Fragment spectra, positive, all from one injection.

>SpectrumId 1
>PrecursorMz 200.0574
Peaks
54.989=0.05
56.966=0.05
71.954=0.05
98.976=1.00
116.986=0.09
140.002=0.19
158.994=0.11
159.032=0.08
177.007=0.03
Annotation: Likely calcium adduct ion: CaC7H14NO3+. (p = 0.58). Eluted at 0.2 min.

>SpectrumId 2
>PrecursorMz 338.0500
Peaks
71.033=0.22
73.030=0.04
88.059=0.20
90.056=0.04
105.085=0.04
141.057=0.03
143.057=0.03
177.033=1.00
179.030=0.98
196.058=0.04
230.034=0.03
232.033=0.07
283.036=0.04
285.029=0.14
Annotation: Unassigned. Eluted at 0.3 min.

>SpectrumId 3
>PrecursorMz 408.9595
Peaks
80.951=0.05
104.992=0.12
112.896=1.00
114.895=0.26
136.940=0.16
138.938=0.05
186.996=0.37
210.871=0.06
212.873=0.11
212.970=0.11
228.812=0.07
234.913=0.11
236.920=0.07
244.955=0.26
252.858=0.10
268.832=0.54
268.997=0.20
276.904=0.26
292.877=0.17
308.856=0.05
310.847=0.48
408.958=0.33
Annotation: Reads as inorganic or metal-containing ion. (p = 0.80). Eluted at 0.4 min.

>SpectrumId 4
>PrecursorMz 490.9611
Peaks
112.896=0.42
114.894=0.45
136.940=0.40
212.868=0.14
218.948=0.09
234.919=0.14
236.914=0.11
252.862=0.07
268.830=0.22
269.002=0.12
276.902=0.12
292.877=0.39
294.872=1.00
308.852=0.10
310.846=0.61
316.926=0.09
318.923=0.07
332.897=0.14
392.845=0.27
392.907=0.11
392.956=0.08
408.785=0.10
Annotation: Reads as inorganic or metal-containing ion. (p = 0.80). Eluted at 0.4 min.

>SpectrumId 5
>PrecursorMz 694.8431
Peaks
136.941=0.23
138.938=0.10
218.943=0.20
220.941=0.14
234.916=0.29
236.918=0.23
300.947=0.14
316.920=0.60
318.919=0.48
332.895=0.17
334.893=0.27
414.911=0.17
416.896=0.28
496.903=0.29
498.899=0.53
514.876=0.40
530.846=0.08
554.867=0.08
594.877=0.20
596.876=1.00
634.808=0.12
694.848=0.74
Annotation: Reads as inorganic or metal-containing ion. (p = 0.80). Eluted at 0.4 min.

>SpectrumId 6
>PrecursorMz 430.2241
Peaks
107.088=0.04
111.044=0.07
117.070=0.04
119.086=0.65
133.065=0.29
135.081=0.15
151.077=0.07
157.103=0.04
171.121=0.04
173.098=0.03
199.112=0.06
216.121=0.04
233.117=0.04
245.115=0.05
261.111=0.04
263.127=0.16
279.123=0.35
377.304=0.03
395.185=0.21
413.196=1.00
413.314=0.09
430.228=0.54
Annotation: Formula candidates: C24H32NO6+ 0.35. Low-mass fragments fit 119.086 C9H11+. Eluted at 0.7 min.

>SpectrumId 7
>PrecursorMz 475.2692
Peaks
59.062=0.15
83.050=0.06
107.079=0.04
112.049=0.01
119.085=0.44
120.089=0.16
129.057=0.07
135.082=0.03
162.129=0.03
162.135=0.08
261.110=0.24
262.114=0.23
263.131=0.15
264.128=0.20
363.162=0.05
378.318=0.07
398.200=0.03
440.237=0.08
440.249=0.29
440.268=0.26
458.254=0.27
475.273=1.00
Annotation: Low-mass fragments fit 162.129 C11H16N+, 135.082 C9H11O+. Eluted at 1.1 min.

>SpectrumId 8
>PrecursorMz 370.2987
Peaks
119.084=0.03
121.063=0.03
129.071=0.03
133.065=0.02
141.069=0.06
142.078=0.33 = C11H10+•
157.101=1.00 = C12H13+
203.108=0.11 = C13H15O2+
203.145=0.10 = C14H19O+
227.127=0.09 = C12H19O4+
335.288=0.02
370.297=0.08 = C21H40NO4+ (precursor)
Annotation: Best ion formula, uncertain: C21H40NO4+. (p = 0.59). Eluted at 1.6 min.
Chance of each structure for C21H36O4 [M+NH4]+: 2-[2-[2-(4-nonylphenoxy)ethoxy]ethoxy]ethanol, CCCCCCCCCc1ccc(OCCOCCOCCO)cc1, p=0.21; CCCCCCC(C)(C)c1ccc(OCCOCCOCCO)cc1, p=0.04; something else, p=0.75

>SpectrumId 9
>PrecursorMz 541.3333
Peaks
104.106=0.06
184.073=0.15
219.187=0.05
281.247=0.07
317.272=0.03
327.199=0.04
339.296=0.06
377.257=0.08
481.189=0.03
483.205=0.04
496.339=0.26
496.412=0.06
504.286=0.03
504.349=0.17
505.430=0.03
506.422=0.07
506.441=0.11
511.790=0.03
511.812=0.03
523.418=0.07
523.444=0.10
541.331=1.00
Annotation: Low-mass fragments fit 104.106 C5H14NO+. Often a marker: 104.106 (choline); isomers are possible. Eluted at 1.9 min.

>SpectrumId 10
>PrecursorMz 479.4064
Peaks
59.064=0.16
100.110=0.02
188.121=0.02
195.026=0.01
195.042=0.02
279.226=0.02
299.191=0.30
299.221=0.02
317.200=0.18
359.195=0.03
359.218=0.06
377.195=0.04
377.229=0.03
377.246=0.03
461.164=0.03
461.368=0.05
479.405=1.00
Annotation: The ion is C25H55N2O6+. This ion alone may not settle the call. Eluted at 2.3 min.

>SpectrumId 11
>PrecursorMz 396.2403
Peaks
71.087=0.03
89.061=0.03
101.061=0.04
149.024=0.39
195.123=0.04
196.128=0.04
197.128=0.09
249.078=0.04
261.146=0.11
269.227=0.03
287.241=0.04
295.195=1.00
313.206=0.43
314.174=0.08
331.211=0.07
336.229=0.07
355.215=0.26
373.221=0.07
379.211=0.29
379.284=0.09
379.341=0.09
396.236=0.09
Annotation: Formula candidates: C21H34NO6+ 0.18. Eluted at 2.3 min.

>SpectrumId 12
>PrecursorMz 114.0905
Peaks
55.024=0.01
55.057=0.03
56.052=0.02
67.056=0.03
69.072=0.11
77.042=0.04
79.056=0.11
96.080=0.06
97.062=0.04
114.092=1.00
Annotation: Likely Caprolactam, OC1=NCCCCC1 (C6H11NO, [M+H]+). Eluted at 3.7 min.

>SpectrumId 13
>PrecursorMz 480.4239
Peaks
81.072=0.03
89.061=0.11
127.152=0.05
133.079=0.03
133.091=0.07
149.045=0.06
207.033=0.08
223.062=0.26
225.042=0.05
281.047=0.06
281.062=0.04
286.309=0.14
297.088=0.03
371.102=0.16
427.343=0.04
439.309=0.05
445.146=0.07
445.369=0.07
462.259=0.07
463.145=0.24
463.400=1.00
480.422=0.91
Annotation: Neutral losses: NH3 to 463.400. Low-mass fragments fit 89.061 C4H9O2+. Eluted at 3.7 min.

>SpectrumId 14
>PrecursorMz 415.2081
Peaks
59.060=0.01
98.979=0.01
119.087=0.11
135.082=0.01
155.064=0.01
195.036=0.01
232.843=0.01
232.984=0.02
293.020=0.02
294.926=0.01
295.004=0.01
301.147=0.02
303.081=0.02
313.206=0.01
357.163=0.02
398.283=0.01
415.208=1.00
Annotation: Best ion formula, uncertain: C22H32NaO6+. Eluted at 3.8 min.

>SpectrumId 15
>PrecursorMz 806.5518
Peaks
184.074=0.14 = C5H15NO4P+
222.091=0.01
341.127=0.01
354.128=0.01
537.323=0.01 = C26H50O9P+
537.343=0.05
550.344=0.03
578.381=0.01 = C29H57NO8P+
606.406=0.02
621.436=0.04
650.441=0.05 = C33H65NO9P+
661.470=0.13
665.481=0.01
690.470=0.01 = C36H69NO9P+
724.532=0.01 = C41H75NO7P+ (CH6O4 lost)
724.555=0.01
747.499=0.01
748.547=0.05 = C40H79NO9P+ (C2H2O2 lost)
760.536=0.01
760.573=0.01
803.963=0.01
806.558=1.00 = C42H81NO11P+ (precursor)
Annotation: Best ion formula, uncertain: C42H81NO11P+. (p = 0.51). Eluted at 5.4 min.

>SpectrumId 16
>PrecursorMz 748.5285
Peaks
129.054=0.01
184.073=0.09 = C5H15NO4P+
185.077=0.01
203.178=0.01
292.302=0.01
359.260=0.09 = C23H35O3+
361.274=0.14 = C23H37O3+
388.262=0.09 = C20H39NO4P+
390.279=0.05
462.296=0.01
482.269=0.01 = C25H41NO6P+
484.286=0.02 = C25H43NO6P+
607.508=0.17
720.555=0.03
721.543=0.01
721.570=0.01
730.529=0.01
746.110=0.01
748.531=1.00 = C43H75NO7P+ (precursor)
Annotation: The ion is C43H75NO7P+. (p = 0.99). Eluted at 6.4 min.

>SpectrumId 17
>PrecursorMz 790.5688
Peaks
184.073=0.10 = C5H15NO4P+
585.525=0.01 = C39H69O3+
607.507=0.03
649.518=0.01
731.498=0.14 = C43H72O7P+ (C3H9N lost)
732.607=0.01
760.581=0.04
761.594=0.01
768.584=0.02
782.567=0.01
784.581=0.01
785.578=0.01
790.572=1.00 = C46H81NO7P+ (precursor)
Annotation: Probably PC O-38:7, C46H80NO7P, as [M+H]+. (p = 0.79). Eluted at 6.8 min.

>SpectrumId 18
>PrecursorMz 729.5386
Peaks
135.119=0.03
184.075=0.07
289.289=0.02
294.319=0.04
295.319=0.03
307.297=0.03
308.299=0.04
337.274=0.82 = C21H37O3+
338.278=1.00
339.288=0.08 = C21H39O3+
340.292=0.06
390.275=0.03
392.295=0.37 = C24H40O4+•
393.296=0.42
460.284=0.06
461.282=0.05
466.329=0.03
467.344=0.03
570.529=0.02
587.546=0.04
588.543=0.56
711.561=0.09
Annotation: Best ion formula, uncertain: C41H78O8P+. This spectrum alone may not be enough to confirm it. (p = 0.56). Eluted at 7.5 min.
Chance of each structure for C41H77O8P [M+H]+: CCCCCC=CCC=CCCCCCCCC(=O)OC(COC(=O)CCCCCCCCCCCCCCCCC)COP(=O)(O)OCC, p=0.30; something else, p=0.70

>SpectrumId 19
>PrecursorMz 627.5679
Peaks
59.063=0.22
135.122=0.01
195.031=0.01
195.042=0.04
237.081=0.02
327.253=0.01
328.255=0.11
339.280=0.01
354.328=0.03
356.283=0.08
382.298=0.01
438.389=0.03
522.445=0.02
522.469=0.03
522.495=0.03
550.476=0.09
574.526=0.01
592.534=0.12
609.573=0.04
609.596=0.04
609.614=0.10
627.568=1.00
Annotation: The ion is C37H75N2O5+. This ion alone may not settle the call. Eluted at 8.1 min.

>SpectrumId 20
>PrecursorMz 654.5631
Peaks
264.270=0.08 = C18H34N+
265.270=0.05
300.297=0.04
339.290=0.09 = C21H39O3+
354.369=0.05
355.284=0.23 = C21H39O4+
355.322=0.04 = C22H43O3+
381.301=0.47 = C23H41O4+
383.303=0.05
383.315=0.12 = C23H43O4+
409.331=0.23 = C25H45O4+
437.359=0.04
493.422=0.08
521.462=0.11
549.488=0.58 = C35H65O4+
618.609=0.12
619.560=0.19 = C39H73NO4+•
619.586=0.07
636.620=0.63
637.304=0.15
652.490=0.05
654.565=1.00 = C39H76NO6+ (precursor)
Annotation: Best ion formula, uncertain: C39H76NO6+. Likely class: Glycerolipids. (p = 0.83). Eluted at 8.5 min.

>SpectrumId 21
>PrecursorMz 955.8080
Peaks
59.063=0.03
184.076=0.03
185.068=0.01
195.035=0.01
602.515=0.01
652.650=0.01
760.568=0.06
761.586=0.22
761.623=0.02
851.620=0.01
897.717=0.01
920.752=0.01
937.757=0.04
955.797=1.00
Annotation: Best ion formula, uncertain: C59H107N2O7+. This ion alone may not settle the call. Eluted at 9.2 min.

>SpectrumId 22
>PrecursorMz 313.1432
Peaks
59.062=0.05
62.982=0.04
65.043=0.06
91.055=0.73 = C7H7+
105.030=0.06
149.023=1.00 = C8H5O3+
205.087=0.28 = C12H13O3+
226.988=0.07
239.069=0.04
269.038=0.06
296.190=0.10
313.143=0.34 = C19H21O4+ (precursor)
Annotation: [M+H]+ of C19H20O4; probably Benzyl butyl phthalate, CCCCOC(=O)c1ccccc1C(=O)OCc1ccccc1 or a near isomer. Likely class: Benzene and substituted derivatives. (p = 0.80). Eluted at 16.3 min.
Chance of each structure for C19H20O4 [M+H]+: Benzyl butyl phthalate, CCCCOC(=O)c1ccccc1C(=O)OCc1ccccc1, p=0.44; something else, p=0.56

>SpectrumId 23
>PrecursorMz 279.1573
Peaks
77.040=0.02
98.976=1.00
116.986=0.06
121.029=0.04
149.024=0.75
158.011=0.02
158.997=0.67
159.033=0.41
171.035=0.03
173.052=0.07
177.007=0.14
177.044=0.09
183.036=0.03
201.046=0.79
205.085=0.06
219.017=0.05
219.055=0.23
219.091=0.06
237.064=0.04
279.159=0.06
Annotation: Likely calcium adduct ion: CaC10H27N2O4+. (p = 0.73). Eluted at 17.5 min.

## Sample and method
Method: positive mode
Run type: pooled QC
Dataset: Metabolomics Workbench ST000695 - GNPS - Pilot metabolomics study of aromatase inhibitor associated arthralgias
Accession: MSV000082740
